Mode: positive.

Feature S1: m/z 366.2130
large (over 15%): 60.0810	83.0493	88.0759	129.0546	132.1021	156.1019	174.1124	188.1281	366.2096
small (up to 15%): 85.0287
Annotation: Ranked ion formulas (unconfirmed): C16H32NO8+ (score 0.86, explains 95%). Assuming C16H32NO8+: fragments: 188.1281 C9H18NO3+, 174.1124 C8H16NO3+, 156.1019 C8H14NO2+, 129.0546 C6H9O3+, 85.0287 C4H5O2+, 83.0493 C5H7O+. Eluted at 1.9 min.

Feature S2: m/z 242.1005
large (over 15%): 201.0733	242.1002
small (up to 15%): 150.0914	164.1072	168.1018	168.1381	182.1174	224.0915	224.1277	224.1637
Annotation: Ion formula C9H17NNaO5+; adduct and structure open. Another ion of the same compound would help confirm this. Eluted at 2.0 min.

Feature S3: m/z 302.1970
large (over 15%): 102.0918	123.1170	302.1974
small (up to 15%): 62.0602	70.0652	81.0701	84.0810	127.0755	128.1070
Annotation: Tentatively CC1(C)CC(OC(=O)CCC(=O)O)CC(C)(C)N1CCO (C15H27NO5, [M+H]+). Estimated probability 0.65. Eluted at 2.0 min.
Ranked candidates for C15H27NO5 [M+H]+: CC1(C)CC(OC(=O)CCC(=O)O)CC(C)(C)N1CCO, p=65%; CC1(C)CC(O)CC(C)(C)N1CCOC(=O)CCC(=O)O, p=5%; CCON1C(C)(C)CC(OC(=O)CCC(=O)O)CC1(C)C, p=4%; CC(O)N1C(C)(C)CC(OC(=O)CCC(=O)O)CC1(C)C, p=3%; something else, p=23%
Fragment ions: 62.0602 = C2H8NO+; 81.0701 = C6H9+; 102.0918 = C5H12NO+; 123.1170 = C9H15+; 302.1974 = C15H28NO5+ precursor

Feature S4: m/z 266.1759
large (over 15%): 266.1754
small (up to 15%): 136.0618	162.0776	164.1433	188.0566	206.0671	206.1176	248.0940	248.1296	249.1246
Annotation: Best ion formula, uncertain: C15H24NO3+. A better scan would help confirm this. Eluted at 2.1 min.

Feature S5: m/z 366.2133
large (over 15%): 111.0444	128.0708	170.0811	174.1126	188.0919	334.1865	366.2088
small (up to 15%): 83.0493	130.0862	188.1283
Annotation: Precursor loses CH4O to 334.1865. Ranked ion formulas (unconfirmed): C16H32NO8+ (score 0.85, explains 96%). Assuming C16H32NO8+: fragments: 334.1865 C15H28NO7+, 188.1283 C9H18NO3+, 188.0919 C8H14NO4+, 174.1126 C8H16NO3+, 170.0811 C8H12NO3+, 111.0444 C6H7O2+, 83.0493 C5H7O+. Eluted at 2.1 min.

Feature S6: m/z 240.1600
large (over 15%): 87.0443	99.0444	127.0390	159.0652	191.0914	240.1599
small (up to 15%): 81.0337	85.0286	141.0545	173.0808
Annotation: Ion formula C13H22NO3+; adduct and structure open. Eluted at 2.1 min.

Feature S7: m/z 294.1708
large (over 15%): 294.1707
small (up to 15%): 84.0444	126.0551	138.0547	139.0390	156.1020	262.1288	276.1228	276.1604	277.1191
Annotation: Best ion formula, uncertain: C16H24NO4+. Estimated probability 0.84. Eluted at 2.1 min.
Fragment ions: 84.0444 = C4H6NO+; 126.0551 = C6H8NO2+; 138.0547 = C7H8NO2+; 139.0390 = C7H7O3+; 156.1020 = C8H14NO2+; 276.1604 = C16H22NO3+ (H2O lost); 294.1707 = C16H24NO4+ precursor

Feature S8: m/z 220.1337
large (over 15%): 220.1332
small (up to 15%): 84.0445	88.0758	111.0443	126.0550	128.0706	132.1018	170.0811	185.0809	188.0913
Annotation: Ion C13H18NO2+, likely [M+H]+ of C13H17NO2; structure open. Estimated probability 0.78. Eluted at 2.1 min.
Fragment ions: 84.0445 = C4H6NO+; 88.0758 = C4H10NO+; 111.0443 = C6H7O2+; 126.0550 = C6H8NO2+ (C7H10 lost); 128.0706 = C6H10NO2+ (C7H8 lost); 132.1018 = C6H14NO2+ (C7H4 lost); 220.1332 = C13H18NO2+ precursor

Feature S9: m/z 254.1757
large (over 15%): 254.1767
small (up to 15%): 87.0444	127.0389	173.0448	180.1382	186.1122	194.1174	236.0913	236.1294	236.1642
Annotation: Precursor loses H2O to 236.1642, C5H8 to 186.1122. Low-mass fragments fit 127.0389 C6H7O3+, 87.0444 C4H7O2+. Eluted at 2.2 min.

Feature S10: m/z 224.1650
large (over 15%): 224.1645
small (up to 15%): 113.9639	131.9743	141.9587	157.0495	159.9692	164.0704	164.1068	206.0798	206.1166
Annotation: Best ion formula, uncertain: C13H22NO2+. Another ion of the same compound would help confirm this. Eluted at 2.2 min.

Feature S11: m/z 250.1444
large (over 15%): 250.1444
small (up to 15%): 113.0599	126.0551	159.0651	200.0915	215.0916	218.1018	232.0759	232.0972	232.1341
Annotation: Ion formula C14H20NO3+; adduct and structure open. Estimated probability 0.99. Eluted at 2.2 min.
Fragment ions: 113.0599 = C6H9O2+; 126.0551 = C6H8NO2+; 232.1341 = C14H18NO2+ (H2O lost); 250.1444 = C14H20NO3+ precursor

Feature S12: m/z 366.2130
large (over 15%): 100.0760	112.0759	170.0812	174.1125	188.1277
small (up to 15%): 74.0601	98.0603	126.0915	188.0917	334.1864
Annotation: Ion C16H32NO8+, likely [M+H]+ of C16H31NO8; structure open. Likely class: Organooxygen compounds. Estimated probability 0.88. Eluted at 2.2 min.
Fragment ions: 74.0601 = C3H8NO+; 98.0603 = C5H8NO+; 100.0760 = C5H10NO+; 112.0759 = C6H10NO+; 126.0915 = C7H12NO+; 170.0812 = C8H12NO3+; 174.1125 = C8H16NO3+; 188.0917 = C8H14NO4+; 188.1277 = C9H18NO3+; 334.1864 = C15H28NO7+ (CH4O lost)

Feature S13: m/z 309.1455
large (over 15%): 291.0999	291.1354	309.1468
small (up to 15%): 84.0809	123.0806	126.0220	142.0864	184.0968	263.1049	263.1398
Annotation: Best ion formula, uncertain: C15H21N2O5+. Estimated probability 0.64. Eluted at 2.2 min.
Fragment ions: 84.0809 = C5H10N+; 142.0864 = C7H12NO2+; 184.0968 = C9H14NO3+; 263.1398 = C14H19N2O3+ (CH2O2 lost); 291.1354 = C15H19N2O4+ (H2O lost); 309.1468 = C15H21N2O5+ precursor

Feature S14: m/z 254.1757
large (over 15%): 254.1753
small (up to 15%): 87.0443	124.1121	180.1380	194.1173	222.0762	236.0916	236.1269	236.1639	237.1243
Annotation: Precursor loses H2O to 236.1639. Low-mass fragments fit 124.1121 C8H14N+, 87.0443 C4H7O2+. Eluted at 2.3 min.

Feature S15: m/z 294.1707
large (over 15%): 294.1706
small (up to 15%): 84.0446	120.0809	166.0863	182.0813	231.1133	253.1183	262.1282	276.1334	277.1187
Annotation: Ion formula C16H24NO4+; adduct and structure open. A better scan would help confirm this. Estimated probability 0.96. Eluted at 2.3 min.
Fragment ions: 84.0446 = C4H6NO+; 120.0809 = C8H10N+; 166.0863 = C9H12NO2+; 182.0813 = C9H12NO3+; 294.1706 = C16H24NO4+ precursor

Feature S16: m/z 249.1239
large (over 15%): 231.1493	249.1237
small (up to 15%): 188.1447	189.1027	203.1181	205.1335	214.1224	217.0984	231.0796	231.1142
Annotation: Ion formula C13H17N2O3+; adduct and structure open. Eluted at 2.3 min.

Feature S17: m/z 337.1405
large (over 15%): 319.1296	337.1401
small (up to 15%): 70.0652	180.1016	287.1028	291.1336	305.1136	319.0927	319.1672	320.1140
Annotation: Ion C16H21N2O6+, likely [M+H]+ of C16H20N2O6; structure open. Estimated probability 0.73. Eluted at 2.4 min.
Fragment ions: 70.0652 = C4H8N+; 180.1016 = C10H14NO2+; 287.1028 = C15H15N2O4+ (CH6O2 lost); 291.1336 = C15H19N2O4+ (CH2O2 lost); 305.1136 = C15H17N2O5+ (CH4O lost); 319.1296 = C16H19N2O5+ (H2O lost); 320.1140 = C16H18NO6+ (NH3 lost); 337.1401 = C16H21N2O6+ precursor

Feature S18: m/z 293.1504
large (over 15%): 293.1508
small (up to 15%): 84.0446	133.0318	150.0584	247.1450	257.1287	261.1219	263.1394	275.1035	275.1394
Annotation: Best ion formula, uncertain: C15H21N2O4+. Estimated probability 0.54. Eluted at 2.4 min.
Fragment ions: 84.0446 = C4H6NO+; 247.1450 = C14H19N2O2+ (CH2O2 lost); 257.1287 = C15H17N2O2+ (2 H2O lost); 263.1394 = C14H19N2O3+ (CH2O lost); 275.1394 = C15H19N2O3+ (H2O lost); 293.1508 = C15H21N2O4+ precursor

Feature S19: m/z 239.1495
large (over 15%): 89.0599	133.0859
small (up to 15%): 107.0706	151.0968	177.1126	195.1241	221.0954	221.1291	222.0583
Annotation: [M+H]+ of C10H22O6, probably pentaethylene glycol, OCCOCCOCCOCCOCCO. Likely class: Organooxygen compounds. Estimated probability 0.84. Eluted at 2.5 min.
Ranked candidates for C10H22O6 [M+H]+: pentaethylene glycol, OCCOCCOCCOCCOCCO, p=84%; something else, p=16%
Fragment ions: 89.0599 = C4H9O2+; 107.0706 = C4H11O3+; 133.0859 = C6H13O3+

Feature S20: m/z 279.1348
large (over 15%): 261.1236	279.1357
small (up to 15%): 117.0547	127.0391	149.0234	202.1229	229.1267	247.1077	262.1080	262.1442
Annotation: Best ion formula, uncertain: C14H19N2O4+. A better scan would help confirm this. Estimated probability 0.81. Eluted at 2.5 min.
Fragment ions: 117.0547 = C5H9O3+; 127.0391 = C6H7O3+; 149.0234 = C8H5O3+; 202.1229 = C13H16NO+ (CH3NO3 lost); 247.1077 = C13H15N2O3+ (CH4O lost); 261.1236 = C14H17N2O3+ (H2O lost); 262.1080 = C14H16NO4+ (NH3 lost); 279.1357 = C14H19N2O4+ precursor

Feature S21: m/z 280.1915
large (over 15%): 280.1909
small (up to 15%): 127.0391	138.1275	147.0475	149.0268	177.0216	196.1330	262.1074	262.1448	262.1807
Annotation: Precursor loses H2O to 262.1807. Low-mass fragments fit 138.1275 C9H16N+, 127.0391 C6H7O3+. Eluted at 2.6 min.

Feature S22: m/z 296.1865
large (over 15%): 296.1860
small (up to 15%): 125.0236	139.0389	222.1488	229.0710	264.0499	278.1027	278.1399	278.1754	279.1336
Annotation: Best ion formula, uncertain: C16H26NO4+. Eluted at 2.6 min.

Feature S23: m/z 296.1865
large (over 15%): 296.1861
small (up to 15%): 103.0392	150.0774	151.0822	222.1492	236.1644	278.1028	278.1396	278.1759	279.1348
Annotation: Ion formula C16H26NO4+; adduct and structure open. A better scan would help confirm this. Eluted at 2.7 min.

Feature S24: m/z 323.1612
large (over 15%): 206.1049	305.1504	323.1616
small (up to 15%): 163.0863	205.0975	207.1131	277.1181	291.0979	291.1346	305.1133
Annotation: Best ion formula, uncertain: C16H23N2O5+. Estimated probability 0.88. Eluted at 2.8 min.
Fragment ions: 163.0863 = C9H11N2O+; 205.0975 = C11H13N2O2+; 206.1049 = C11H14N2O2+•; 207.1131 = C11H15N2O2+; 277.1181 = C14H17N2O4+ (C2H6O lost); 291.1346 = C15H19N2O4+ (CH4O lost); 305.1504 = C16H21N2O4+ (H2O lost); 323.1616 = C16H23N2O5+ precursor

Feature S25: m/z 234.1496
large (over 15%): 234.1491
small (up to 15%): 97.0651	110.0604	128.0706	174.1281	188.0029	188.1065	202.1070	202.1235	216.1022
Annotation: Best ion formula, uncertain: C14H20NO2+. Eluted at 2.8 min.

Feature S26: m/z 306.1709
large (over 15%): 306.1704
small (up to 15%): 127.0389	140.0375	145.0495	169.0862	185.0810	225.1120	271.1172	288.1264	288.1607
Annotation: Best ion formula, uncertain: C17H24NO4+. Estimated probability 0.80. Eluted at 2.8 min.
Fragment ions: 127.0389 = C6H7O3+; 145.0495 = C6H9O4+; 169.0862 = C9H13O3+; 185.0810 = C9H13O4+; 225.1120 = C12H17O4+ (C5H7N lost); 288.1607 = C17H22NO3+ (H2O lost); 306.1704 = C17H24NO4+ precursor

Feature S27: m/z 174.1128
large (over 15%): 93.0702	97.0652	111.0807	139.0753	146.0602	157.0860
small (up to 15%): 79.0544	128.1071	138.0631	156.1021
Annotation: Ion C8H16NO3+, likely [M+NH4]+ of C8H12O3; structure open. Estimated probability 0.93. Eluted at 2.8 min.
Fragment ions: 79.0544 = C6H7+ (C2H9NO3 lost); 93.0702 = C7H9+ (CH7NO3 lost); 97.0652 = C6H9O+ (C2H7NO2 lost); 111.0807 = C7H11O+ (CH5NO2 lost); 139.0753 = C8H11O2+ (H2O + NH3 lost); 156.1021 = C8H14NO2+ (H2O lost); 157.0860 = C8H13O3+ (NH3 lost)

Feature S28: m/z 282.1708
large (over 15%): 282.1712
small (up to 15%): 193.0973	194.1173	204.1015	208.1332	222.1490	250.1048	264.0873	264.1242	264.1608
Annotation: Ion C15H24NO4+, likely [M+H]+ of C15H23NO4; structure open. Eluted at 2.9 min.

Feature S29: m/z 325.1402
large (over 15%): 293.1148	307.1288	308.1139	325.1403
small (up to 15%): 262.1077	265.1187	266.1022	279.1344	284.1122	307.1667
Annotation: Ion C15H21N2O6+, likely [M+H]+ of C15H20N2O6; structure open. A better scan would help confirm this. Estimated probability 0.88. Eluted at 2.9 min.
Fragment ions: 262.1077 = C14H16NO4+ (CH5NO2 lost); 265.1187 = C13H17N2O4+ (C2H4O2 lost); 266.1022 = C13H16NO5+ (C2H5NO lost); 279.1344 = C14H19N2O4+ (CH2O2 lost); 284.1122 = C13H18NO6+ (C2H3N lost); 307.1288 = C15H19N2O5+ (H2O lost); 308.1139 = C15H18NO6+ (NH3 lost); 325.1403 = C15H21N2O6+ precursor

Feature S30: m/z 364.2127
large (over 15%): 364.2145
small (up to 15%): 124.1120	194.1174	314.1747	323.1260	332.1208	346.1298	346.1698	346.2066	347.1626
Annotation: Low-mass fragments fit 124.1120 C8H14N+. Ranked ion formulas (unconfirmed): C20H30NO5+ (score 0.37, explains 42%). Eluted at 2.9 min.

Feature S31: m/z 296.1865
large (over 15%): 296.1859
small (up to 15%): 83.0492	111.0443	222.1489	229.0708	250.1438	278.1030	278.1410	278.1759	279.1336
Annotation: Best ion formula, uncertain: C16H26NO4+. Estimated probability 0.52. Eluted at 2.9 min.
Fragment ions: 83.0492 = C5H7O+; 111.0443 = C6H7O2+; 222.1489 = C13H20NO2+ (C3H6O2 lost); 250.1438 = C14H20NO3+ (C2H6O lost); 278.1759 = C16H24NO3+ (H2O lost); 296.1859 = C16H26NO4+ precursor

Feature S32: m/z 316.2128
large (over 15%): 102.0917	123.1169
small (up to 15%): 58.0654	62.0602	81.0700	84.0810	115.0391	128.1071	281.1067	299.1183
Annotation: Ranked ion formulas (unconfirmed): C16H30NO5+ (score 0.68, explains 74%). Top candidate: [M+H]+ of C16H29NO5. Assuming C16H30NO5+: main product ions: 128.1071 C7H14NO+, 123.1169 C9H15+, 115.0391 C5H7O3+, 102.0917 C5H12NO+, 81.0700 C6H9+, 62.0602 C2H8NO+. Eluted at 3.0 min.

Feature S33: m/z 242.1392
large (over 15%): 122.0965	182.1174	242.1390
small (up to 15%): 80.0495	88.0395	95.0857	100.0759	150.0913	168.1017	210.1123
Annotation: Tentatively C=C(C)C1CNC(C(=O)OC)C1CC(=O)OC (C12H19NO4, [M+H]+). Likely class: Carboxylic acids and derivatives. Estimated probability 0.63. Eluted at 3.1 min.
Ranked candidates for C12H19NO4 [M+H]+: C=C(C)C1CNC(C(=O)OC)C1CC(=O)OC, p=63%; something else, p=37%
Fragment ions: 80.0495 = C5H6N+; 88.0395 = C3H6NO2+; 95.0857 = C7H11+; 100.0759 = C5H10NO+; 122.0965 = C8H12N+; 150.0913 = C9H12NO+ (C3H8O3 lost); 168.1017 = C9H14NO2+ (C3H6O2 lost); 182.1174 = C10H16NO2+ (C2H4O2 lost); 210.1123 = C11H16NO3+ (CH4O lost); 242.1390 = C12H20NO4+ precursor

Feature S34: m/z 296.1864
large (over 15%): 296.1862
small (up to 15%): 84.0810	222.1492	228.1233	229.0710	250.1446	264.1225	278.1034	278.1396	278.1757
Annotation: Best ion formula, uncertain: C16H26NO4+. A better scan would help confirm this. Eluted at 3.1 min.

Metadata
Listed for the study as a whole: environmental samples, Synechococcus
Instrument: Q Exactive
Run details: material: marine DOM extract with 5 ug/mL algae extract added; method: positive mode, Q Exactive, MS2 DDA
Data set: DOM LCMS Interlab Ring Trial - Lab 2
Keywords: Interlab DOM LCMS ring trial
